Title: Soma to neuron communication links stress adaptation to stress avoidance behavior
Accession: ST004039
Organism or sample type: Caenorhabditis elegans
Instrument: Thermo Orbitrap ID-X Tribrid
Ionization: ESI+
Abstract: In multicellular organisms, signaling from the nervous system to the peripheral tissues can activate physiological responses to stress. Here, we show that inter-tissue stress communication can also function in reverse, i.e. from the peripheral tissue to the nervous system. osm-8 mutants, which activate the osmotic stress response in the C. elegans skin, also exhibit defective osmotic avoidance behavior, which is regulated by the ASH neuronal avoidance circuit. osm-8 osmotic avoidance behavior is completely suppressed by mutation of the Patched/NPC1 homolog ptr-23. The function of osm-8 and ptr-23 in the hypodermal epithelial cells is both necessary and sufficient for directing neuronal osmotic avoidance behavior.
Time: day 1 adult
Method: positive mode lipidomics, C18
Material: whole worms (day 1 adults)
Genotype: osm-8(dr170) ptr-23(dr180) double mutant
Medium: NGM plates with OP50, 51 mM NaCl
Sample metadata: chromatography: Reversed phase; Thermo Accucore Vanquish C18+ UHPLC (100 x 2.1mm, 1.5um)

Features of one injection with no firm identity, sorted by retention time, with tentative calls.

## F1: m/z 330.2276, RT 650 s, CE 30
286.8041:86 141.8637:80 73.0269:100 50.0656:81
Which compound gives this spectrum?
Tentative composition C17H32NO5+. This scan alone may not settle the call. Much of the strong signal is not assigned to this ion. The spectrum may be mixed.

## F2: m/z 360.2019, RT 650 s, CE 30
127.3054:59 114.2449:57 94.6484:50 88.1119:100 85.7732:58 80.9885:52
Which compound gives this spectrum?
Tentative composition C17H30NO7+. This ion alone may not settle the call. Much of the strong signal is not assigned to this ion. The spectrum may be mixed.

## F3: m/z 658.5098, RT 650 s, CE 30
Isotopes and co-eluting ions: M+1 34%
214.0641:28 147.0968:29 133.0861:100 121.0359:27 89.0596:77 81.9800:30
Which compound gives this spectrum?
Tentative composition C33H72NO11+. Confidence 0.69.
Assigned peaks: 89.0596: C4H9O2+ | 133.0861: C6H13O3+

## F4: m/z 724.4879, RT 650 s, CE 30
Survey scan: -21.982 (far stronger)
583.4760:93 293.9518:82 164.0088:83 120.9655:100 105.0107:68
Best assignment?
Tentative composition C38H72NNaO8P+. This scan alone may not settle the call.

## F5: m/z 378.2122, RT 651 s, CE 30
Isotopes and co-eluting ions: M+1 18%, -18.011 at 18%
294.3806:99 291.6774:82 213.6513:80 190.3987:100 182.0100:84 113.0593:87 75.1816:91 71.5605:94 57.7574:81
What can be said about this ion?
The ion is C17H32NO8+. This scan alone may not settle the call. Much of the strong signal is not assigned to this ion.

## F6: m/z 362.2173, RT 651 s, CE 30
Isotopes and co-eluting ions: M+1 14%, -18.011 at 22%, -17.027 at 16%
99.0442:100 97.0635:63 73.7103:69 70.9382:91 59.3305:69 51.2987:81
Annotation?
The ion is C17H32NO7+. This scan alone may not settle the call. Much of the strong signal is not assigned to this ion.

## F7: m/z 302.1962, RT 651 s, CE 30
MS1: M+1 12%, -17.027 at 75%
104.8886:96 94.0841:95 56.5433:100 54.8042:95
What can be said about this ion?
Tentative composition C15H28NO5+. This scan alone may not settle the call. Much of the strong signal is not assigned to this ion.

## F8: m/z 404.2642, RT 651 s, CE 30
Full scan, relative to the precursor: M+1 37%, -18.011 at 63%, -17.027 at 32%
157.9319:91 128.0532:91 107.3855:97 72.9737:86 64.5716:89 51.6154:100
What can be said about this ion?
Tentative composition C20H38NO7+. This scan alone may not settle the call. Much of the strong signal is not assigned to this ion.

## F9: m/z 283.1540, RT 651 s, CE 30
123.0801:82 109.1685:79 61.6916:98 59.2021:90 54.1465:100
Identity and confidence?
Tentative composition C15H23O5+. This scan alone may not settle the call. Much of the strong signal is not assigned to this ion. The spectrum may be mixed.

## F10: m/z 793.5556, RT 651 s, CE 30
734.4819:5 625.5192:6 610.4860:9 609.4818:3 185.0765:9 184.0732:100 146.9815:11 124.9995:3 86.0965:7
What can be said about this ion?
Tentative composition C45H79NO8P+. The spectrum may be mixed.

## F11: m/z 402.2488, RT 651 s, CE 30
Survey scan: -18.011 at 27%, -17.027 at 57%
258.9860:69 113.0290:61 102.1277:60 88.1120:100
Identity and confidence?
Tentative composition C20H36NO7+. This scan alone may not settle the call. Confidence 0.71.
Assigned peaks: 88.1120: C5H14N+ | 102.1277: C6H16N+

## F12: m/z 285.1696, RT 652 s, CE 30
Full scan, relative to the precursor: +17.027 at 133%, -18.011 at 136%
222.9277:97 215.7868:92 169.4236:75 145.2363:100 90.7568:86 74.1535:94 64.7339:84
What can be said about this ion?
Tentative composition C15H25O5+. This ion alone may not settle the call. Much of the strong signal is not assigned to this ion.

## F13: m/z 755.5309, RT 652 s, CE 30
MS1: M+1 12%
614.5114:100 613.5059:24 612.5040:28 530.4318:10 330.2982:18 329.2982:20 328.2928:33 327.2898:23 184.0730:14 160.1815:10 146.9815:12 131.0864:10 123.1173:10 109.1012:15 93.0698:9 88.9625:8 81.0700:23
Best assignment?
Mass differences fit C2H8NO4P to 614.5114. By mass alone: 109.1012 C8H13+, 93.0698 C7H9+, 81.0700 C6H9+.

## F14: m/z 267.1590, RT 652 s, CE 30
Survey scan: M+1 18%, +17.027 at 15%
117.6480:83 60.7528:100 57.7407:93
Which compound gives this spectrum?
The ion is C15H23O4+. This scan alone may not settle the call. Much of the strong signal is not assigned to this ion.

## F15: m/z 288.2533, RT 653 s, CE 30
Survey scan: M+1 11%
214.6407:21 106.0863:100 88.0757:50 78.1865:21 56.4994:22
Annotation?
[M+H]+ of C16H33NO3; probably Lauryl diethanolamide, CCCCCCCCCCCC(=O)N(CCO)CCO or a near isomer. Confidence 0.71.
Candidates for C16H33NO3 [M+H]+, with the chance of each: Lauryl diethanolamide, CCCCCCCCCCCC(=O)N(CCO)CCO, p=0.44 | not listed, p=0.56
Assigned peaks: 88.0757: C4H10NO+ | 106.0863: C4H12NO2+ loss of C12H22O

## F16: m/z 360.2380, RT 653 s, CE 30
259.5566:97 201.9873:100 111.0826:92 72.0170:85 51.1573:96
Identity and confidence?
Tentative composition C18H34NO6+. This ion alone may not settle the call. Much of the strong signal is not assigned to this ion. The spectrum may be mixed.

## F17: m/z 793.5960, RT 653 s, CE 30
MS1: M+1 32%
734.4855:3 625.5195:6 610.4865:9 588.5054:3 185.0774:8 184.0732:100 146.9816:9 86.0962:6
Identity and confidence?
Tentatively the lipid PC O-38:6 (C46H82NO7P, [M+H]+). The selected precursor is its M+1 isotope peak. Confidence 0.67.

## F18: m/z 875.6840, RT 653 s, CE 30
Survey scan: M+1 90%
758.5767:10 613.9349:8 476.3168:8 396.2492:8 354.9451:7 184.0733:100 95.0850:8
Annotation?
Likely the lipid PC 40:2;O (C48H92NO9P, [M+NH4]+). Confidence 0.75.
Assigned peaks: 95.0850: C7H11+ | 184.0733: C5H15NO4P+ | 396.2492: C18H39NO6P+

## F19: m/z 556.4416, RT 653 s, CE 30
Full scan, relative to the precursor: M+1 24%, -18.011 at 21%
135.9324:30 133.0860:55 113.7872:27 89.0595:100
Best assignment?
Tentative composition C28H62NO9+. Class: Organooxygen compounds. Confidence 0.66.
Candidates for C28H58O9 [M+NH4]+, with the chance of each: Octaethylene glycol monododecyl ether, CCCCCCCCCCCCOCCOCCOCCOCCOCCOCCOCCOCCO, p=0.30 | not listed, p=0.70
Assigned peaks: 89.0595: C4H9O2+ | 133.0860: C6H13O3+

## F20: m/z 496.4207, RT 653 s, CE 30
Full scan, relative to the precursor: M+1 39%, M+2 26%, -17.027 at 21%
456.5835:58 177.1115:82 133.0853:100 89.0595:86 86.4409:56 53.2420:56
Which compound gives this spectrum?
[M+NH4]+ of C26H54O7; a weak lead is 3,6,9,12,15,18-Hexaoxadotriacontan-1-ol, CCCCCCCCCCCCCCOCCOCCOCCOCCOCCOCCO or something close to it. Confidence 0.52.
Candidates for C26H54O7 [M+NH4]+, with the chance of each: 3,6,9,12,15,18-Hexaoxadotriacontan-1-ol, CCCCCCCCCCCCCCOCCOCCOCCOCCOCCOCCO, p=0.28 | not listed, p=0.72

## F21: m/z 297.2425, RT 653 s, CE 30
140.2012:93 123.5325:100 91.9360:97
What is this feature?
Tentative composition C18H33O3+. This scan alone may not settle the call. Much of the strong signal is not assigned to this ion. The spectrum may be mixed.

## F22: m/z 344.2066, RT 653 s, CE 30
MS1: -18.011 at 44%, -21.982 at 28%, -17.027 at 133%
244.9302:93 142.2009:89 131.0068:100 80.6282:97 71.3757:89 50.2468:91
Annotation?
Tentative composition C17H30NO6+. This ion alone may not settle the call. Much of the strong signal is not assigned to this ion.
